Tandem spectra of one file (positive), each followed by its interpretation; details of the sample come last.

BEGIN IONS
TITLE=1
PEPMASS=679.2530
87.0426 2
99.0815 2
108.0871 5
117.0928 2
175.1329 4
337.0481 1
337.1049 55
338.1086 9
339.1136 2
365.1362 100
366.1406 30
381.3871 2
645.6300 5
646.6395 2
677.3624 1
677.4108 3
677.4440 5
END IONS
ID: Candidate ion formulas, none certain: C40H39O10+ 0.30. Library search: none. It comes off at 9.1 min.

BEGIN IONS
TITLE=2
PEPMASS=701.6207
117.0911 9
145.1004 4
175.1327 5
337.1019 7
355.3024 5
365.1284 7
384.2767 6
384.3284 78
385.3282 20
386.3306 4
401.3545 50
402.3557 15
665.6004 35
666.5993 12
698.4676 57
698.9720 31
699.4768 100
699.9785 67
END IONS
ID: Best ion formula, uncertain: C44H81N2O4+. It comes off at 9.1 min.

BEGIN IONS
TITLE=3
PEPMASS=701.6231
115.0750 8 C6H11O2+
117.0928 21 C6H13O2+
157.1218 8 C9H17O2+
337.1065 16
355.2989 16
365.1329 15
384.3261 100 C26H42NO+
385.3331 15 C23H45O4+
401.3530 69 C26H45N2O+
402.3555 17
417.3452 8 C26H45N2O2+
665.6031 31 C44H77N2O2+
666.6030 12
681.5940 8
698.4672 50
698.9692 27
699.4768 69
699.9811 38
END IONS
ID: Best ion formula, uncertain: C44H81N2O4+. Estimated probability 0.64. It comes off at 9.1 min.
Structure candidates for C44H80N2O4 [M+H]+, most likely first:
- CCCCCCC(O)CCCCCCCCCCC(=O)NCc1cccc(CNC(=O)CCCCCCCCCCC(O)CCCCCC)c1 0.30
- CCCCCCC(O)CCCCCCCCCCC(=O)NCc1ccc(CNC(=O)CCCCCCCCCCC(O)CCCCCC)cc1 0.04
- something else 0.66

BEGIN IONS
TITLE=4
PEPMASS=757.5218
117.0915 2 C6H13O2+
284.8105 2
447.2969 2
505.3365 2
755.4589 4
757.5189 100 C42H75N2NaO6P+ (precursor)
END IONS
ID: Best ion formula, uncertain: C42H75N2NaO6P+. Another ion of the same compound would help confirm this. Estimated probability 0.76. It comes off at 9.3 min.

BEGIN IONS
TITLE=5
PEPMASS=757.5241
115.0675 1
117.0906 1 C6H13O2+
157.1253 1
389.2544 3
447.2912 1
505.3356 1
563.3778 1
621.4208 2
679.4605 2
737.4966 1
738.5073 1
757.5190 100 C42H75N2NaO6P+ (precursor)
END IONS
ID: Best ion formula, uncertain: C42H75N2NaO6P+. Another ion of the same compound would help confirm this. Estimated probability 0.84. It comes off at 9.4 min.

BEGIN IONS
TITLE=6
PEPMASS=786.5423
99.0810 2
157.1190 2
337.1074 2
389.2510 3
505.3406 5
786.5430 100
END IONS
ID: Best ion formula, uncertain: C44H78NNaO7P+. Another ion of the same compound would help confirm this. It comes off at 9.5 min.

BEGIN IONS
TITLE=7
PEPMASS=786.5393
117.0920 2 C6H13O2+
215.1377 1
337.1065 2
447.2951 2
505.3259 1
563.3686 2
621.4285 2
679.4648 1
786.5406 100 C44H78NNaO7P+ (precursor)
END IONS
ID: Likely the lipid PC O-36:6 (C44H78NO7P, [M+Na]+). Another ion of the same compound would help confirm this. Estimated probability 0.73. It comes off at 9.6 min.

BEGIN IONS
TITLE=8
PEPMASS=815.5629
117.0912 3 C6H13O2+
175.1356 2
337.1058 5
447.2917 4
467.3077 2
505.3349 3
563.3997 2
621.3926 2
621.4261 2
815.5602 100 C46H81NaO8P+ (precursor)
END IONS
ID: Best ion formula, uncertain: C46H81NaO8P+. Another ion of the same compound would help confirm this. Estimated probability 0.56. It comes off at 9.7 min.

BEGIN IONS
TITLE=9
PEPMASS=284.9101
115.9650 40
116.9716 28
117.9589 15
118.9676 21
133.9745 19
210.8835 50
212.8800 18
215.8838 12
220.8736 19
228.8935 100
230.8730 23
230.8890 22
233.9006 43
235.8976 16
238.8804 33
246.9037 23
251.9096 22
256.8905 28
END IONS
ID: Reads as inorganic or metal-containing ion. Estimated probability 0.80. It comes off at 10.0 min.

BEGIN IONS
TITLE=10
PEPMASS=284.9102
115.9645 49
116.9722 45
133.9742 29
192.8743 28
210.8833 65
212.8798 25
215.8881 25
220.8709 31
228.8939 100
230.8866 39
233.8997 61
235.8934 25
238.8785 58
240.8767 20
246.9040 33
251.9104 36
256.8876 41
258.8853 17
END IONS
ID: Reads as inorganic or metal-containing ion. Estimated probability 0.80. It comes off at 10.4 min.

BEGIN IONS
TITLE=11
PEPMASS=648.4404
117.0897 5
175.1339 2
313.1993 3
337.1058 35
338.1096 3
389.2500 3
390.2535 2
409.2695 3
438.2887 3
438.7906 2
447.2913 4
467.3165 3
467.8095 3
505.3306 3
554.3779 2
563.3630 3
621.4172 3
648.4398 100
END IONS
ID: Candidate ion formulas, none certain: C37H63NO6P+ 0.08. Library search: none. It comes off at 10.8 min.

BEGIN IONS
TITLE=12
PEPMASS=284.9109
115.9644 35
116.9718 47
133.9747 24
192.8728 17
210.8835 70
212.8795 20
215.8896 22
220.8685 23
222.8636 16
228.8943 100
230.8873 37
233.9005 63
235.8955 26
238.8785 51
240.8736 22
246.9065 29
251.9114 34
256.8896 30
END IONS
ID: Reads as inorganic or metal-containing ion. Estimated probability 0.80. It comes off at 11.0 min.

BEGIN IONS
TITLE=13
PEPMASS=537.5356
281.2943 16 C18H37N2+
282.2794 100 C18H36NO+
283.2828 17
299.3067 22 C18H39N2O+
309.8134 6
318.7950 11
336.8024 26
354.8116 11
363.7897 9
381.7992 22
408.7866 13
426.7956 23
444.8103 6
453.7836 9
471.7966 8
489.8064 13
535.3237 9
537.5317 7 C34H69N2O2+ (precursor)
END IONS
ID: [M+H]+ of C34H68N2O2; a weak lead is N-[2-(hexadecanoylamino)ethyl]hexadecanamide, CCCCCCCCCCCCCCCC(=O)NCCNC(=O)CCCCCCCCCCCCCCC or something close to it. Estimated probability 0.65. It comes off at 11.3 min.
Structure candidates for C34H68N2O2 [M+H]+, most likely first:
- N-[2-(hexadecanoylamino)ethyl]hexadecanamide, CCCCCCCCCCCCCCCC(=O)NCCNC(=O)CCCCCCCCCCCCCCC 0.65
- something else 0.35

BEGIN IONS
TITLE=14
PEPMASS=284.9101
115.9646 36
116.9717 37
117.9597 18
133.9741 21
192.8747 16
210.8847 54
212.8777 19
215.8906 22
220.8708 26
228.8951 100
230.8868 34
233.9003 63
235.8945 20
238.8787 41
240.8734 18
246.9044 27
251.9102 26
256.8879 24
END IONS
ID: Reads as inorganic or metal-containing ion. Estimated probability 0.80. It comes off at 11.5 min.

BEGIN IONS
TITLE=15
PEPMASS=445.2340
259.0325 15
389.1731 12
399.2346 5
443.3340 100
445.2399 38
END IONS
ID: Best ion formula, uncertain: C20H39NaO7P+. Much of the strong signal is not assigned to this ion. It comes off at 11.6 min.

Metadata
Organism: Homo sapiens
MS platform: maXis
Preparation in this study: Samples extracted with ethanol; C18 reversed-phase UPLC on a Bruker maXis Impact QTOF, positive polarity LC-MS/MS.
This injection: method: C18 RP-UPLC maXis Impact positive mode; material: skin swab; clinical group: healthy late preterm infant
Tags: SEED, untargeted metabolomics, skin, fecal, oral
